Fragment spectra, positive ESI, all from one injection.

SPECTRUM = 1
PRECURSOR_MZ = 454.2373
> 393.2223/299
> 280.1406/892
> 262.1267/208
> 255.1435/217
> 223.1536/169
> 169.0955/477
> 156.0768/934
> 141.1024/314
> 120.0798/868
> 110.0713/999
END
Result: By mass alone: 141.1024 C7H13N2O+, 120.0798 C8H10N+. Commonly read as 120.0798 (phenylalanine immonium), though other structures fit. Retention 3.2 min.

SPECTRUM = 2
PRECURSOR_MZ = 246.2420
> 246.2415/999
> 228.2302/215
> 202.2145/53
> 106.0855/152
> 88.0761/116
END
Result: Composition C14H32NO2+; not identified further. Retention 4.5 min.

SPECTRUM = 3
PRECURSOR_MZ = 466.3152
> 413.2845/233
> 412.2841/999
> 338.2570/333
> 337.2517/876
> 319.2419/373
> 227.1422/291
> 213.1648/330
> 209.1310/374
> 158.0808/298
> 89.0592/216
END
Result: [M+H]+ of C26H43NO6, probably glycocholic acid, CC(CCC(=O)NCC(=O)O)C1CCC2C3C(O)CC4CC(O)CCC4(C)C3CC(O)C12C. Estimated probability 0.87. Retention 4.7 min.
Possible structures for C26H43NO6 [M+H]+ (probability): glycocholic acid, CC(CCC(=O)NCC(=O)O)C1CCC2C3C(O)CC4CC(O)CCC4(C)C3CC(O)C12C: 0.87 | none of these: 0.13
Fragment ions: 158.0808 C7H12NO3+ | 209.1310 C16H17+ | 227.1422 C16H19O+ | 319.2419 C24H31+ (C2H13NO6 lost) | 337.2517 C24H33O+ (C2H11NO5 lost) | 412.2841 C26H38NO3+ (3 H2O lost)

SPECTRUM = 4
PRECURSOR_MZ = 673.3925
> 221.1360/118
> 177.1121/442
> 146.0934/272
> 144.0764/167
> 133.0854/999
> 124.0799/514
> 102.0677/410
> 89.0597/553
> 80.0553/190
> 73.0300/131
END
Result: By mass alone: 144.0764 C5H10N3O2+, 133.0854 C6H13O3+, 89.0597 C4H9O2+. Commonly read as 133.0854 (polyethylene glycol unit), 89.0597 (polyethylene glycol unit), though other structures fit. Retention 4.9 min.

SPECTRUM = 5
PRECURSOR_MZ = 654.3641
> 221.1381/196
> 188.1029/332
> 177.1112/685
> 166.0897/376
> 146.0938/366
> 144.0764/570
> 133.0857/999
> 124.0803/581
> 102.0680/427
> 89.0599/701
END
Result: By mass alone: 144.0764 C5H10N3O2+, 133.0857 C6H13O3+, 89.0599 C4H9O2+. Commonly read as 133.0857 (polyethylene glycol unit), 89.0599 (polyethylene glycol unit), though other structures fit. Retention 4.9 min.

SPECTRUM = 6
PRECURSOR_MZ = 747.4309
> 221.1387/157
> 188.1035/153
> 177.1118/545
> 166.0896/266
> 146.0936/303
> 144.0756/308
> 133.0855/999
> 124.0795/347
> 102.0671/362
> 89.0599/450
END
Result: By mass alone: 133.0855 C6H13O3+, 89.0599 C4H9O2+. Commonly read as 133.0855 (polyethylene glycol unit), 89.0599 (polyethylene glycol unit), though other structures fit. Retention 5.0 min.

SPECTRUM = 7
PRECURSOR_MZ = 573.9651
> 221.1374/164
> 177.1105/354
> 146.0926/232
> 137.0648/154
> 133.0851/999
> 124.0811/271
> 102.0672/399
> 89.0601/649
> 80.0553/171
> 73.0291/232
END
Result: By mass alone: 89.0601 C4H9O2+. Commonly read as 89.0601 (polyethylene glycol unit), though other structures fit. Retention 5.0 min.

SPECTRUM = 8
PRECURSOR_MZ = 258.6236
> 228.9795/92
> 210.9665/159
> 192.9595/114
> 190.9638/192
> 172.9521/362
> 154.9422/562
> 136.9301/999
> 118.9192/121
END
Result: Reads as inorganic or metal-containing ion. Estimated probability 0.80. Retention 6.0 min.

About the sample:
Sample origin: Homo sapiens
MS platform: impact
Clinical group: inflammatory bowel disease
Material: intestinal biopsy
